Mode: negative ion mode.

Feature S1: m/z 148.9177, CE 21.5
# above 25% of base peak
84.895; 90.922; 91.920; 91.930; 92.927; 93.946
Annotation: Likely inorganic or metal-containing ion. Confidence 0.80. The spectrum may be mixed. Eluted at 14.7 min.

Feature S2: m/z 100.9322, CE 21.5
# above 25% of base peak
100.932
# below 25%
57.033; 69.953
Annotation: Likely inorganic or metal-containing ion. This scan alone may not settle the call. Confidence 0.78. Eluted at 14.7 min.

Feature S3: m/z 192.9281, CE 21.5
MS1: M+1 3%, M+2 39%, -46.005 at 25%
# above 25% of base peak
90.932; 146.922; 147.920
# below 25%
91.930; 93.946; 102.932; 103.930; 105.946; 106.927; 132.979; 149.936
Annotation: Likely inorganic or metal-containing ion. Confidence 0.80. Eluted at 14.7 min.

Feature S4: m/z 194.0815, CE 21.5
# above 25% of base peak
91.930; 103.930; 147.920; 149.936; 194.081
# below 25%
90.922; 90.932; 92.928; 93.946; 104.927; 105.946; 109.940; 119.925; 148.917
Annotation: Likely inorganic or metal-containing ion. Confidence 0.80. The spectrum may be mixed. Eluted at 14.7 min.

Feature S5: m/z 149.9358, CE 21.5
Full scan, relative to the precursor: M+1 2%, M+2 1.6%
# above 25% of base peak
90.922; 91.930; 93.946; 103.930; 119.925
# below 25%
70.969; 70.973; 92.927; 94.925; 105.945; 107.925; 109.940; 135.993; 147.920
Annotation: Likely inorganic or metal-containing ion. Confidence 0.80. Eluted at 14.7 min.

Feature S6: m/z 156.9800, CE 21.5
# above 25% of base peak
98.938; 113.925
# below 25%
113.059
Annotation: Likely inorganic or metal-containing ion. Confidence 0.80. The spectrum may be mixed. Eluted at 14.7 min.

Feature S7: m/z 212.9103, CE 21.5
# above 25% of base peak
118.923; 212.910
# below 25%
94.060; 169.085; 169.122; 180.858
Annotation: Likely inorganic or metal-containing ion. This scan alone may not settle the call. Confidence 0.78. Eluted at 14.7 min.

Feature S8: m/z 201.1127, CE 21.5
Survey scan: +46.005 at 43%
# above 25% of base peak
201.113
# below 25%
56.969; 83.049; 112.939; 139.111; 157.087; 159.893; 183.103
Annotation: Tentative composition C10H17O4-. This scan alone may not settle the call. Eluted at 14.7 min.

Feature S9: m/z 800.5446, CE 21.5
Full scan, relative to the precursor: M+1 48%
# above 25% of base peak
269.249 [C17H33O2-]; 279.233 [C18H31O2-]; 800.545 [C43H79NO10P- precursor]
# below 25%
88.952; 255.233 [C16H31O2-]; 293.249 [C19H33O2-]; 538.318
Annotation: Probably PS 37:2, C43H80NO10P, as [M-H]-. Confidence 0.80. Eluted at 14.7 min.

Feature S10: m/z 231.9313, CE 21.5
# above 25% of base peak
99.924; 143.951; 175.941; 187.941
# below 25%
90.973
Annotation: Likely inorganic or metal-containing ion. Confidence 0.65. Eluted at 14.7 min.

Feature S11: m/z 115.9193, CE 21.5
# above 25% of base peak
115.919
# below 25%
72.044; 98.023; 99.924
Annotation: Likely inorganic or metal-containing ion. Confidence 0.80. Eluted at 14.7 min.

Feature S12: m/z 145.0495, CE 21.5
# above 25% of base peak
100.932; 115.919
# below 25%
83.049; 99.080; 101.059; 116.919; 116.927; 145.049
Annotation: Likely inorganic or metal-containing ion. This scan alone may not settle the call. Confidence 0.78. The spectrum may be mixed. Eluted at 14.7 min.

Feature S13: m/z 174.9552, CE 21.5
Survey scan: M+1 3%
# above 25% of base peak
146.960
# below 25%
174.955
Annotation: Likely inorganic or metal-containing ion. Confidence 0.65. Eluted at 14.7 min.

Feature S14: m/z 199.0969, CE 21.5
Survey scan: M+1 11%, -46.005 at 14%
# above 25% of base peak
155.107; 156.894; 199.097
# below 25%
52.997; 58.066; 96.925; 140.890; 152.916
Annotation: Precursor loses CO2 to 155.107. Formula: undetermined. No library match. Eluted at 14.7 min.

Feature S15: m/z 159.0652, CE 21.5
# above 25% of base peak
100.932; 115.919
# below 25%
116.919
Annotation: Likely inorganic or metal-containing ion. Confidence 0.80. The spectrum may be mixed. Eluted at 14.8 min.

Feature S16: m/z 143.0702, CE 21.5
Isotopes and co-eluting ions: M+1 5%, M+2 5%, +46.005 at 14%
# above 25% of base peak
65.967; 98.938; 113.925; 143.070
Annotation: Likely inorganic or metal-containing ion. This scan alone may not settle the call. Confidence 0.78. Eluted at 14.8 min.

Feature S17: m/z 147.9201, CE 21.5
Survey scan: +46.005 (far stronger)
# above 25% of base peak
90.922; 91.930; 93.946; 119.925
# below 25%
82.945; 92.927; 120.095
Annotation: Likely inorganic or metal-containing ion. Confidence 0.80. Eluted at 14.8 min.

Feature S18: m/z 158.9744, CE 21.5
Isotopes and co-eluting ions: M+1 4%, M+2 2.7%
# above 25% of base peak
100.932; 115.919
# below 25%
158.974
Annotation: Likely inorganic or metal-containing ion. Confidence 0.80. Eluted at 14.8 min.

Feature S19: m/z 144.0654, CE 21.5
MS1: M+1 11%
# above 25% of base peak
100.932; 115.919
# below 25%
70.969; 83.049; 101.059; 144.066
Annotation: Likely inorganic or metal-containing ion. Confidence 0.80. Eluted at 14.8 min.

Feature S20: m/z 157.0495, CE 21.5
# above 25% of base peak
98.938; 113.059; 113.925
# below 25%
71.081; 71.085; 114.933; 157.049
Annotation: Likely inorganic or metal-containing ion. Confidence 0.80. The spectrum may be mixed. Eluted at 14.8 min.

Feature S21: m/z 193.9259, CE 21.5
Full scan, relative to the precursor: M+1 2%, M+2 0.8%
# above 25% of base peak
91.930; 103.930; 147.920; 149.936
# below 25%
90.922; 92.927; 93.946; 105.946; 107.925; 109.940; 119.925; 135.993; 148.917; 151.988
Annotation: Likely inorganic or metal-containing ion. Confidence 0.80. Eluted at 14.8 min.

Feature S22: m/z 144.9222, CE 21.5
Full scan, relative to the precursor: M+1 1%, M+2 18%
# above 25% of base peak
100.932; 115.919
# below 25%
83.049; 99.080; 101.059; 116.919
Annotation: Likely inorganic or metal-containing ion. Confidence 0.80. Eluted at 14.8 min.

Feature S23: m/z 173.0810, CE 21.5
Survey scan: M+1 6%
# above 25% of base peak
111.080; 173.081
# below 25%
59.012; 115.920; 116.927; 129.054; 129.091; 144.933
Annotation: Likely inorganic or metal-containing ion. This scan alone may not settle the call. Confidence 0.78. Eluted at 14.8 min.

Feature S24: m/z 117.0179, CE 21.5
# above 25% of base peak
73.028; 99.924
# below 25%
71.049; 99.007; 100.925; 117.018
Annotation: Likely inorganic or metal-containing ion. Confidence 0.80. The spectrum may be mixed. Eluted at 14.8 min.

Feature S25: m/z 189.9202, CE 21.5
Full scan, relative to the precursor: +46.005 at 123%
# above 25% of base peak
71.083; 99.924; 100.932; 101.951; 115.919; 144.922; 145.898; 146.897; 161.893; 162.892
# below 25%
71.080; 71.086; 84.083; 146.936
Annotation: Likely inorganic or metal-containing ion. Confidence 0.80. Eluted at 14.8 min.

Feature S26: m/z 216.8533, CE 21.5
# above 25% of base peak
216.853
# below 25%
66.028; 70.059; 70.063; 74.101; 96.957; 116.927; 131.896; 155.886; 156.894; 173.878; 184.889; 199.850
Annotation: Likely inorganic or metal-containing ion. This scan alone may not settle the call. Confidence 0.78. Eluted at 14.8 min.

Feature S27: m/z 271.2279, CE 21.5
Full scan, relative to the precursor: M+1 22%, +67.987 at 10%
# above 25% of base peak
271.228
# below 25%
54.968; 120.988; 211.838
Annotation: Tentative composition C16H31O3-. Eluted at 14.8 min.

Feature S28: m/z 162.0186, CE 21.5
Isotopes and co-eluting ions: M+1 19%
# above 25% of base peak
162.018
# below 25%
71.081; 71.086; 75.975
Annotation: Likely inorganic or metal-containing ion. This scan alone may not settle the call. Confidence 0.78. Eluted at 14.8 min.

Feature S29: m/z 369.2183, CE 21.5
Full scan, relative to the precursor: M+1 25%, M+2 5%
# above 25% of base peak
233.165 [C14H21N2O-]; 295.181 [C19H23N2O- (C3H6O2 lost)]
# below 25%
78.028; 139.050; 219.001
Annotation: Ion formula C22H29N2O3-; adduct and structure open. This scan alone may not settle the call. Confidence 0.94. Eluted at 14.8 min.

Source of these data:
Organism: Solanum lycopersicum
MS platform: Thermo Q Exactive Plus Orbitrap
Preparation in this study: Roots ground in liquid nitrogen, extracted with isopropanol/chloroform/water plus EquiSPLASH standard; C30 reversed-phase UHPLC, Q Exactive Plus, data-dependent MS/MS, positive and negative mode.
Sample: extract: isopropanol/chloroform/methanol lipid extraction; method: C30 reversed phase, negative mode; material: roots; strain: Moneymaker; treatment: control (no waterlogging)
Data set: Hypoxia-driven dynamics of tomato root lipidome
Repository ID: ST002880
